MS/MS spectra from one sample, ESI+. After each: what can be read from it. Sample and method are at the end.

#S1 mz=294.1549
large, >25%:
90.977, 157.050 [C7H9O4+]
medium, 5-25%:
133.050 [C5H9O4+], 158.053, 158.964, 203.092 [C9H15O5+]
small, <5%:
171.138 [C10H19O2+]
Annotation: Likely Triethyl citrate, CCOC(=O)CC(O)(CC(=O)OCC)C(=O)OCC (C12H20O7, [M+NH4]+). Class: Carboxylic acids and derivatives. Confidence 0.89. Retention time: 219 s.
Structure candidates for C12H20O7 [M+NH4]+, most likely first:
  Triethyl citrate, CCOC(=O)CC(O)(CC(=O)OCC)C(=O)OCC 0.89
  other 0.11

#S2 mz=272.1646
large, >25%:
90.977, 167.086 [C13H11+]
medium, 5-25%:
84.960, 86.097 [C5H12N+], 88.076 [C4H10NO+], 91.891, 126.128 [C8H16N+], 168.089, 192.911, 232.928
small, <5%:
118.972, 121.063, 164.067
Annotation: Ion C17H22NO2+, likely [M+H]+ of C17H21NO2; structure open. Confidence 0.75. Retention time: 214 s.
Structure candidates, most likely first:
  Diphenhydramine-N-oxide, C[N+](C)([O-])CCOC(c1ccccc1)c1ccccc1 as [M+H]+ 0.37
  (4-phenylphenyl)methyl butanoate, CCCC(=O)OCc1ccc(-c2ccccc2)cc1 as [M+NH4]+ 0.24
  (4-phenylphenyl)methyl 2-methylpropanoate, CC(C)C(=O)OCc1ccc(-c2ccccc2)cc1 as [M+NH4]+ 0.04
  other 0.35

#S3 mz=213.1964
large, >25%:
73.040 [C2H5N2O+], 83.086 [C6H11+], 95.086 [C7H11+], 97.101 [C7H13+], 161.133, 213.196 [C12H25N2O+ (precursor)]
medium, 5-25%:
55.055 [C4H7+], 61.040, 69.070 [C5H9+], 70.066 [C4H8N+], 72.081 [C4H10N+], 81.070 [C6H9+], 82.945, 88.076 [C4H10NO+], 97.065 [C6H9O+], 100.112 [C6H14N+], 119.086, 121.101 [C9H13+], 126.128 [C8H16N+], 141.139 [C8H17N2+], 170.190 [C11H24N+], 179.143
Annotation: Ion C12H25N2O+, likely [M+H]+ of C12H24N2O; structure open. Confidence 0.85. Retention time: 224 s.

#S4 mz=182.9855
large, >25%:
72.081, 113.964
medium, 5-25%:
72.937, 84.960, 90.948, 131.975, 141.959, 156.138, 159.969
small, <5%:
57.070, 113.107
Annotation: Reads as iron adduct ion (FeC5H7N2O2+). Confidence 0.82. Retention time: 201 s.

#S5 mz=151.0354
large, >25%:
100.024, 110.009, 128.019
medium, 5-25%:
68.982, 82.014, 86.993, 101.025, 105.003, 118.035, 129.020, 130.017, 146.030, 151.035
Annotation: Reads as magnesium adduct ion (MgC5H7N2O2+). Confidence 0.79. Retention time: 212 s.

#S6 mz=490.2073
large, >25%:
112.076 [C6H10NO+], 169.065 [C12H9O+], 229.086 [C14H13O3+], 314.175 [C19H24NO3+]
medium, 5-25%:
69.070 [C5H9+], 84.081 [C5H10N+], 86.097 [C5H12N+], 90.977, 91.891, 149.108, 197.060 [C13H9O2+], 201.091 [C13H13O2+], 230.089, 253.984, 289.946, 292.064, 315.179, 366.103, 382.857, 487.465
small, <5%:
117.032
Annotation: Ion C25H32NO9+, likely [M+H]+ of C25H31NO9; structure open. Class: Organooxygen compounds. Confidence 0.87. Retention time: 219 s.
Structure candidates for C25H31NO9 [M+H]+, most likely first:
  COc1cc(C=CC=CC=CC(=O)N2CCCCC2)ccc1OC1OC(C(=O)O)C(O)C(O)C1O (in silico) 0.15
  other 0.85

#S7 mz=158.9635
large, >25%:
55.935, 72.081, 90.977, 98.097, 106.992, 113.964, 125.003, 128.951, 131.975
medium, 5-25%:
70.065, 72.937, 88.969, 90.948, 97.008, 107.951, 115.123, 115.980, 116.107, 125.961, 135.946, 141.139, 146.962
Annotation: Not annotated. Retention time: 221 s.

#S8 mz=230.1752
large, >25%:
149.133 [C11H17+], 166.159 [C11H20N+], 185.097, 212.165 [C12H22NO2+]
medium, 5-25%:
67.055 [C5H7+], 69.070 [C5H9+], 71.049 [C4H7O+], 81.070 [C6H9+], 83.086 [C6H11+], 91.892, 95.086 [C7H11+], 111.080 [C7H11O+], 135.117 [C10H15+], 153.128 [C10H17O+], 155.107 [C9H15O2+], 159.116 [C12H15+], 167.143 [C11H19O+], 184.170 [C11H22NO+], 195.138 [C12H19O2+], 195.827, 208.955, 213.168
Annotation: Ion C12H24NO3+, likely [M+H]+ of C12H23NO3; structure open. Confidence 0.82. Retention time: 213 s.
Structure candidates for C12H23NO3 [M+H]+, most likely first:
  12-amino-12-oxododecanoic acid, NC(=O)CCCCCCCCCCC(=O)O (in silico) 0.14
  NCC(=O)CCCCCCCCCC(=O)O (in silico) 0.04
  other 0.82

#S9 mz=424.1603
large, >25%:
185.096 [C13H13O+], 231.102 [C14H15O3+]
medium, 5-25%:
85.028 [C4H5O2+], 90.977, 186.100, 232.105
small, <5%:
141.019 [C6H5O4+]
Annotation: [M+NH4]+ of C20H22O9; a weak lead is Naproxen Glucuronide, COc1ccc2cc(C(C)C(=O)OC3OC(C(=O)O)C(O)C(O)C3O)ccc2c1 or something close to it. Class: Organooxygen compounds. Confidence 0.68. Retention time: 213 s.
Structure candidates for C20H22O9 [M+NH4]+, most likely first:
  Naproxen Glucuronide, COc1ccc2cc(C(C)C(=O)OC3OC(C(=O)O)C(O)C(O)C3O)ccc2c1 0.68
  other 0.32

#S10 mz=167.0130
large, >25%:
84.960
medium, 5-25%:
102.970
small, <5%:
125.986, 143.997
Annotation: Reads as inorganic or metal-containing ion. Confidence 0.80. Retention time: 201 s.

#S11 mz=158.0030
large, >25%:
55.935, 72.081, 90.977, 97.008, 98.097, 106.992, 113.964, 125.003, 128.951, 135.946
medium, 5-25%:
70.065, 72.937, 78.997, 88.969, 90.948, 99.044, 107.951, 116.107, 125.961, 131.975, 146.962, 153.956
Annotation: No confident match or formula. Retention time: 200 s.

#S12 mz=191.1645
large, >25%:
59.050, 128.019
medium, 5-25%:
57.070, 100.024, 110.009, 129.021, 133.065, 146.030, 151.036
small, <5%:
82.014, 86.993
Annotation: Ion C10H23O3+, likely [M+H]+ of C10H22O3; structure open. Much of the strong signal is not assigned to this ion. Retention time: 220 s.

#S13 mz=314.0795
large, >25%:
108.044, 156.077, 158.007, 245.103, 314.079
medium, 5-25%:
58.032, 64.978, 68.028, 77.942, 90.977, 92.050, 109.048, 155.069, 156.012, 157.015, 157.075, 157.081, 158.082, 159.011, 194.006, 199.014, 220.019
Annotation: Low-mass fragments fit 156.077 C6H10N3O2+, 108.044 C6H6NO+, 92.050 C6H6N+. Retention time: 206 s.

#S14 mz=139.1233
large, >25%:
74.097 [C4H12N+], 139.123 [C8H15N2+ (precursor)]
medium, 5-25%:
56.965, 70.065 [C4H8N+], 97.076 [C5H9N2+], 98.096 [C6H12N+], 111.969, 113.964, 116.972
small, <5%:
54.947, 56.943, 70.942, 72.081 [C4H10N+], 72.937, 81.034, 85.048, 97.065, 97.991, 111.092 [C6H11N2+], 112.059, 112.100, 124.112
Annotation: Ion formula probably C8H15N2+. This spectrum alone may not be enough to confirm it. Confidence 0.73. Retention time: 211 s.

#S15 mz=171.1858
large, >25%:
100.112 [C6H14N+], 142.147
medium, 5-25%:
72.081 [C4H10N+], 86.097 [C5H12N+], 88.953, 101.116, 113.107 [C6H13N2+], 130.967, 171.186 [C10H23N2+ (precursor)]
small, <5%:
128.144 [C8H18N+], 148.977
Annotation: Ion C10H23N2+, likely [M+H]+ of C10H22N2; structure open. Confidence 0.89. Retention time: 201 s.
Structure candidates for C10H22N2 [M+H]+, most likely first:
  N,N,N',N'-tetraethylethene-1,2-diamine, CCN(C=CN(CC)CC)CC 0.17
  other 0.83

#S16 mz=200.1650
large, >25%:
67.055 [C5H7+], 81.070 [C6H9+], 85.065 [C5H9O+], 86.096, 95.086 [C7H11+], 128.144, 128.951, 131.975, 146.962, 147.117 [C11H15+], 158.961, 159.969, 165.128 [C11H17O+]
medium, 5-25%:
55.935, 69.070 [C5H9+], 71.049 [C4H7O+], 88.968, 97.065 [C6H9O+], 115.980, 119.086 [C9H11+], 135.946, 183.138 [C11H19O2+]
Annotation: Ion formula C11H22NO2+; adduct and structure open. Confidence 0.96. Retention time: 208 s.

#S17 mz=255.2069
large, >25%:
95.086 [C7H11+], 109.101 [C8H13+], 123.117 [C9H15+], 141.103 [C7H13N2O+], 165.164 [C12H21+], 167.086, 225.196 [C13H25N2O+], 232.929, 255.207 [C14H27N2O2+ (precursor)]
medium, 5-25%:
61.040, 80.948, 81.070 [C6H9+], 84.960, 89.060, 112.112 [C7H14N+], 121.101 [C9H13+], 158.928, 182.191 [C12H24N+], 204.933, 214.918, 226.200, 250.939
Annotation: Ion formula probably C14H27N2O2+. Confidence 0.85. Retention time: 222 s.

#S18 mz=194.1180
large, >25%:
135.044 [C8H7O2+], 194.118 [C11H16NO2+ (precursor)]
medium, 5-25%:
58.066 [C3H8N+], 89.060, 130.017, 135.117 [C10H15+], 172.978
small, <5%:
80.948, 83.930, 102.022, 107.049 [C7H7O+], 112.006, 113.964, 125.964, 126.128, 126.972, 131.951, 136.048, 137.060 [C8H9O2+], 149.962, 170.973, 173.002
Annotation: Ion formula probably C11H16NO2+. Confidence 0.62. Retention time: 207 s.
Structure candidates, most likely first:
  (3-carboxyphenyl)methyl-trimethylazanium, C[N+](C)(C)Cc1cccc(C(=O)O)c1 as [M]+ 0.34
  (4-carboxyphenyl)methyl-trimethylazanium, C[N+](C)(C)Cc1ccc(C(=O)O)cc1 as [M]+ 0.12
  1,3-Benzodioxolylbutanamine, CCC(N)Cc1ccc2c(c1)OCO2 as [M+H]+ 0.05
  other 0.49

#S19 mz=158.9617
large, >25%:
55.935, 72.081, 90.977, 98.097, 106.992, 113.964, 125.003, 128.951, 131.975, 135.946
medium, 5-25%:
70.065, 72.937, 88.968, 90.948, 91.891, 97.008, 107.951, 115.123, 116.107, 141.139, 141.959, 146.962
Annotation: Reads as inorganic or metal-containing ion. Confidence 0.80. Retention time: 205 s.

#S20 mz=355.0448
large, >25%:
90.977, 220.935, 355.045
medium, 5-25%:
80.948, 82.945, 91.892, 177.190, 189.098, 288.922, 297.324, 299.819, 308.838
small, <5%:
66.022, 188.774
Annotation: Reads as inorganic or metal-containing ion. Confidence 0.80. Retention time: 206 s.

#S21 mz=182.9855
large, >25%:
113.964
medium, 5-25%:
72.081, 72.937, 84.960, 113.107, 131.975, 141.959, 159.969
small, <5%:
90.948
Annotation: Reads as inorganic or metal-containing ion. Confidence 0.80. Retention time: 222 s.

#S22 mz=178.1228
large, >25%:
58.066 [C3H8N+], 119.049 [C8H7O+], 178.123 [C11H16NO+ (precursor)]
medium, 5-25%:
64.978, 88.021, 91.054 [C7H7+], 120.053, 155.975
small, <5%:
57.958, 69.879, 143.989
Annotation: Ion formula C11H16NO+; adduct and structure open. This scan alone may not settle the call. Confidence 0.98. Retention time: 223 s.
Structure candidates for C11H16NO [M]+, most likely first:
  (2-formylphenyl)methyl-trimethylazanium, C[N+](C)(C)Cc1ccccc1C=O 0.26
  trimethyl(phenacyl)azanium, C[N+](C)(C)CC(=O)c1ccccc1 0.16
  (3-formylphenyl)methyl-trimethylazanium, C[N+](C)(C)Cc1cccc(C=O)c1 0.08
  (4-formylphenyl)methyl-trimethylazanium, C[N+](C)(C)Cc1ccc(C=O)cc1 0.05
  other 0.45

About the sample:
Source: Homo sapiens
Instrument: Q Exactive
Material: serum
Title: U19 T1000 Serum Untargeted Metabolomics
